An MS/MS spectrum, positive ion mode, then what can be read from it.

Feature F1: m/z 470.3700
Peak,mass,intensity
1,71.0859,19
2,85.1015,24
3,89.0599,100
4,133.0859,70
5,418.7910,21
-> Tentatively CCCCCCCCCOCCOCCOCCOCCOCCOCCOCCO or a related isomer (C23H48O8, [M+NH4]+). Likely class: Organooxygen compounds. This scan alone may not settle the call. Estimated probability 0.51. Eluted at 6.0 min.
Chance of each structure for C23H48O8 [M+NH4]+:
  CCCCCCCCCOCCOCCOCCOCCOCCOCCOCCO, p=0.34
  CCC(C)CCCCCOCCOCCOCCOCCOCCOCCOCCO (in silico), p=0.03
  none of these, p=0.63
Peak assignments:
  71.0859: C5H11+
  85.1015: C6H13+
  89.0599: C4H9O2+
  133.0859: C6H13O3+

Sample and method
Source: Mus musculus
Mass spectrometer: Q Exactive
Run details: extract: methanol-water (4:1); health: healthy; material: serum; method: C18 reverse phase, positive mode, Q Exactive; treatment: control (no sleep deprivation); strain: C57BL/6N
Project: ONR Primary - plasma
Accession: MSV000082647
